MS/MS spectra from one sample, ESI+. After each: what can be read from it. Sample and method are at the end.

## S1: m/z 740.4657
62.9378 24 | 87.0442 319 C4H7O2+ | 89.0598 999 C4H9O2+ from *CCOCCO | 90.0631 36 | 103.0391 38 |
110.8460 30 | 131.0705 30 | 133.0864 554 C6H13O3+ from *CCOCCOCCO | 177.1126 114 C8H17O4+ from *CCOCCOCCOCCO | 227.1970 28 |
273.8988 28 | 365.1074 29 | 383.3858 31 | 469.9896 29 | 500.0904 31
ID: [M+NH4]+ of C32H66O17, probably HO-PEG16-OH, OCCOCCOCCOCCOCCOCCOCCOCCOCCOCCOCCOCCOCCOCCOCCOCCO. RT 2.6 min.
Structure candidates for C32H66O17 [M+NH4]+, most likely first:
- HO-PEG16-OH, OCCOCCOCCOCCOCCOCCOCCOCCOCCOCCOCCOCCOCCOCCOCCOCCO (0.83)
- something else (0.17)

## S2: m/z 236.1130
57.0340 109 C3H5O+ | 101.0599 145 C5H9O2+ | 102.0633 23 | 125.9645 21 | 159.0653 999 C7H11O4+ loss of C2H7NO2 |
160.0688 71 | 161.0965 48 | 172.9780 82 | 179.1068 21 | 190.9885 22 |
204.1385 107 | 219.1378 27
ID: Tentatively triacetin, CC(=O)OCC(COC(C)=O)OC(C)=O (C9H14O6, [M+NH4]+). RT 2.6 min.
Structure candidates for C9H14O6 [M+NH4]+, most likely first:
- triacetin, CC(=O)OCC(COC(C)=O)OC(C)=O (0.53)
- something else (0.47)

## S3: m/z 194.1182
58.0656 177 C3H8N+ | 71.9522 48 | 107.0493 20 C7H7O+ loss of C4H9NO | 112.9787 19 | 113.9639 38 |
119.0859 15 | 130.0172 16 | 130.9897 32 | 131.9747 15 | 135.0445 493 C8H7O2+ loss of C3H9N |
135.1174 18 | 136.0479 51 | 194.1183 999 precursor
ID: C11H16NO2+; most likely C11H16NO2 as [M]+. No structure assigned. RT 2.6 min.
Structure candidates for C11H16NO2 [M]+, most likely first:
- (4-carboxyphenyl)methyl-trimethylazanium, C[N+](C)(C)Cc1ccc(C(=O)O)cc1 (0.53)
- (3-carboxyphenyl)methyl-trimethylazanium, C[N+](C)(C)Cc1cccc(C(=O)O)c1 (0.06)
- something else (0.41)

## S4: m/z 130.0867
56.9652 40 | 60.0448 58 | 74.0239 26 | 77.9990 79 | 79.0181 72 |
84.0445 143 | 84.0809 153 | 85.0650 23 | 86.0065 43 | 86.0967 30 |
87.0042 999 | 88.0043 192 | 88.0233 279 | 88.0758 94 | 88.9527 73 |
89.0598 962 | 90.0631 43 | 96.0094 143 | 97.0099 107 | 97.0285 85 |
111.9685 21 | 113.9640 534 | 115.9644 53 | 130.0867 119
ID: Ion formula probably C6H12NO2+. Some main peaks are unassigned, so the spectrum may be mixed. RT 2.5 min.

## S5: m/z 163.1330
57.0703 50 C4H9+ | 73.0651 999 C4H9O+ from *CCOCC | 74.0685 40 | 84.9599 36 | 89.0598 135 C4H9O2+ from *OCCOCC |
100.0245 57 | 117.0913 209 C6H13O2+ loss of C2H6O | 139.9827 48 | 140.0304 35
ID: [M+H]+ of C8H18O3, probably Diethylene glycol diethyl ether, CCOCCOCCOCC. RT 2.3 min.
Structure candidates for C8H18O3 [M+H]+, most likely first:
- Diethylene glycol diethyl ether, CCOCCOCCOCC (0.79)
- something else (0.21)

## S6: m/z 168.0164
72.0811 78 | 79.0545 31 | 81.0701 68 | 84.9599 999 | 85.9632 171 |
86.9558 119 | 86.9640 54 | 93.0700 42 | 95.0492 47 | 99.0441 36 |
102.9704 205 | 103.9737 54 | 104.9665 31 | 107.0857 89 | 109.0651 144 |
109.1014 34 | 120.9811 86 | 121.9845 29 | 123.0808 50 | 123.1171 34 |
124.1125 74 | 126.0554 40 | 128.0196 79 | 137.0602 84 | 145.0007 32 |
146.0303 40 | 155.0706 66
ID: Unassigned. RT 2.2 min.

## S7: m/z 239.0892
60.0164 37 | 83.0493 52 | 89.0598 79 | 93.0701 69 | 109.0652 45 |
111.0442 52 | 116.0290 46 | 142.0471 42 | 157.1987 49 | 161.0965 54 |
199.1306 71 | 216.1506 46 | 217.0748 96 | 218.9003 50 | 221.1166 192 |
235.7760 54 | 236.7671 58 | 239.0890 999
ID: The ion is C10H16NaO5+. This ion alone may not settle the call. RT 2.3 min.

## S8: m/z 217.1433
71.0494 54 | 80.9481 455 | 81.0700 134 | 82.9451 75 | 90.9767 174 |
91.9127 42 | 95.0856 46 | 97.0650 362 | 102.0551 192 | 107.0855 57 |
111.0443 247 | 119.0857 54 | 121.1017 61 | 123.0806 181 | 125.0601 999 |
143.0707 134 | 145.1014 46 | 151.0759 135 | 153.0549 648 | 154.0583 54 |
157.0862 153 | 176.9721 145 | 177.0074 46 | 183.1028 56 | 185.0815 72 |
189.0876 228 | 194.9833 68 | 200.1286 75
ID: C11H21O4+; most likely C11H20O4 as [M+H]+. No structure assigned. Some main peaks are unassigned, so the spectrum may be mixed. RT 2.6 min.

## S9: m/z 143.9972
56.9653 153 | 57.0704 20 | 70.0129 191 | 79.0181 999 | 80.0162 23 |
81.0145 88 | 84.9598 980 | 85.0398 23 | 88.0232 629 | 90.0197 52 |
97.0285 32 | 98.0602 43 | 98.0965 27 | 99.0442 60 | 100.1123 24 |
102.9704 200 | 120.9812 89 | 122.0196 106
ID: Low-mass fragments fit 79.0181 C5H3O+. RT 2.5 min.

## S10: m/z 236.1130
57.0340 87 C3H5O+ | 117.0547 39 | 119.0859 27 | 137.0967 114 | 159.0653 999 C7H11O4+ loss of C2H7NO2 |
160.0688 75 | 165.0914 48 | 172.9779 59 | 183.1022 48 | 190.9885 23 |
201.1131 105 | 218.1541 52
ID: Tentatively triacetin, CC(=O)OCC(COC(C)=O)OC(C)=O (C9H14O6, [M+NH4]+). RT 2.2 min.
Structure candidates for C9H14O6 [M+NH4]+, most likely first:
- triacetin, CC(=O)OCC(COC(C)=O)OC(C)=O (0.54)
- something else (0.46)

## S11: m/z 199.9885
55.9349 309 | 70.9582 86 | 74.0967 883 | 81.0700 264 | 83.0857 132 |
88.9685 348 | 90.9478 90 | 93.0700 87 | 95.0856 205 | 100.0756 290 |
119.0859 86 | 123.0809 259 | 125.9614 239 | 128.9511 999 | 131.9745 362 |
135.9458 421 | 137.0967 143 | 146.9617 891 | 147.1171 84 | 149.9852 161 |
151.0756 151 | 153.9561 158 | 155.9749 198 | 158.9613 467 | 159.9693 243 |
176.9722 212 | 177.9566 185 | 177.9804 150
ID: Reads as inorganic or metal-containing ion. RT 2.6 min.

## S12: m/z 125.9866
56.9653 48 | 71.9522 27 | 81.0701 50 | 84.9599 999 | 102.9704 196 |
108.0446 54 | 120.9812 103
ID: Probably not a sample metabolite as such: calcium adduct ion, CaC3H4NO2+. RT 2.4 min.

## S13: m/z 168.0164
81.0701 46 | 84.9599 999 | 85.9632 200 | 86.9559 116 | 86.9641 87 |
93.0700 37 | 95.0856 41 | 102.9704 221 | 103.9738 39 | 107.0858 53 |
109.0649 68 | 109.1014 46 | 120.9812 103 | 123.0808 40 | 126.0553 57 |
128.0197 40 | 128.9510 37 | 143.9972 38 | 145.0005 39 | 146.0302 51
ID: Reads as inorganic or metal-containing ion. This scan alone may not settle the call. RT 2.6 min.

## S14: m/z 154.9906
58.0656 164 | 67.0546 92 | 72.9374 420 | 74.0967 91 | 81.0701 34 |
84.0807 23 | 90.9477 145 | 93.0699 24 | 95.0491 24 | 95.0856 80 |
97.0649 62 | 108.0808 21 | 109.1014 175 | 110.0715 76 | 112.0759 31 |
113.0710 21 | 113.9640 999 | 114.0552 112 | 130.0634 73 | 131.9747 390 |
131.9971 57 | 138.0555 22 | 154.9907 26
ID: Probably not a sample metabolite as such: iron adduct ion, FeC4H7N2O+. RT 2.4 min.

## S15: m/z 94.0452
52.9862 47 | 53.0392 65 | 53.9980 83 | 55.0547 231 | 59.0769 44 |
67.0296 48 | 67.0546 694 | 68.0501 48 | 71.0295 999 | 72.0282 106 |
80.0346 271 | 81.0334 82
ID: Unknown. RT 2.3 min.

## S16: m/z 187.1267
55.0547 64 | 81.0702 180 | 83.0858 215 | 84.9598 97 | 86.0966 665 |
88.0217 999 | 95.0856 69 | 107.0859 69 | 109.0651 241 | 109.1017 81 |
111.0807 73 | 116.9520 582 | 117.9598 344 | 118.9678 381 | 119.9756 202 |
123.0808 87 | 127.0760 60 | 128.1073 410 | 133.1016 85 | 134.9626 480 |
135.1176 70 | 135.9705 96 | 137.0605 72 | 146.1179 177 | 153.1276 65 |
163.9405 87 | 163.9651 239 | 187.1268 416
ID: Ion formula probably C9H19N2S+. The call may need more than this one scan. Some main peaks are unassigned, so the spectrum may be mixed. RT 2.6 min.

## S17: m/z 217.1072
55.0548 75 C4H7+ | 80.9480 141 | 83.0493 182 C5H7O+ | 85.0650 61 C5H9O+ | 89.0235 23 |
89.0598 125 C4H9O2+ | 93.0700 21 | 101.0599 161 C5H9O2+ | 102.0551 94 | 109.1013 20 |
111.0443 589 C6H7O2+ | 127.0758 27 | 129.0550 210 C6H9O3+ loss of C4H8O2 | 139.0760 25 | 149.0126 43 |
155.0705 999 C8H11O3+ loss of C2H6O2 | 156.0738 108 | 167.0706 27 | 173.0813 836 C8H13O4+ loss of C2H4O | 174.0846 81 |
176.9723 71 | 189.0876 49 | 199.0971 93 C10H15O4+ loss of H2O | 217.1072 562 precursor
ID: Tentatively Lactone G (AA-DEG), O=C1CCCCC(=O)OCCOCCO1 (C10H16O5, [M+H]+). RT 2.3 min.
Structure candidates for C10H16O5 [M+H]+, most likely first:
- Lactone G (AA-DEG), O=C1CCCCC(=O)OCCOCCO1 (0.61)
- something else (0.39)

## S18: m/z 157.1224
55.0547 90 C4H7+ | 56.9653 117 | 61.0289 258 C2H5O2+ loss of C7H12 | 67.0546 67 C5H7+ loss of C4H10O2 | 69.0702 79 C5H9+ loss of C4H8O2 |
71.0495 192 C4H7O+ loss of C5H10O | 74.9378 56 | 79.0544 93 C6H7+ loss of C3H10O2 | 81.0701 542 C6H9+ loss of C3H8O2 | 90.9767 101 |
93.0700 158 C7H9+ loss of C2H8O2 | 95.0856 999 C7H11+ loss of C2H6O2 | 96.0890 90 | 97.0078 151 | 97.0649 179 C6H9O+ loss of C3H8O |
97.1013 240 C7H13+ loss of C2H4O2 | 98.0602 64 | 99.0806 166 C6H11O+ loss of C3H6O | 106.9921 187 | 111.0807 56 C7H11O+ loss of C2H6O |
112.0760 124 | 115.9644 106 | 121.1015 186 C9H13+ loss of 2 H2O | 125.0029 482 | 133.9751 67 |
139.1123 619 C9H15O+ loss of H2O | 140.1156 56 | 141.0188 92
ID: C9H17O2+; most likely C9H16O2 as [M+H]+. No structure assigned. RT 2.6 min.

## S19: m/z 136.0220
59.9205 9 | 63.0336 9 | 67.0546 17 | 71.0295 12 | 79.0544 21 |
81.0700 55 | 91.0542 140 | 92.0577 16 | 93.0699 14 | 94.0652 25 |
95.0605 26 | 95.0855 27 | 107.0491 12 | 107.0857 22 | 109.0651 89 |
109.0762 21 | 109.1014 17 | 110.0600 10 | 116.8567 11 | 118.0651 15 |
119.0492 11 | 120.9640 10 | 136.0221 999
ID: Ion formula probably C7H6NS+. The call may need more than this one scan. RT 2.6 min.

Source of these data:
Source: Mus musculus
MS platform: Q Exactive
Study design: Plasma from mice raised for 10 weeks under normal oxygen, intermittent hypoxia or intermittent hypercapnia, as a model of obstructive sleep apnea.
Time: 10 weeks
Material: blood plasma
Data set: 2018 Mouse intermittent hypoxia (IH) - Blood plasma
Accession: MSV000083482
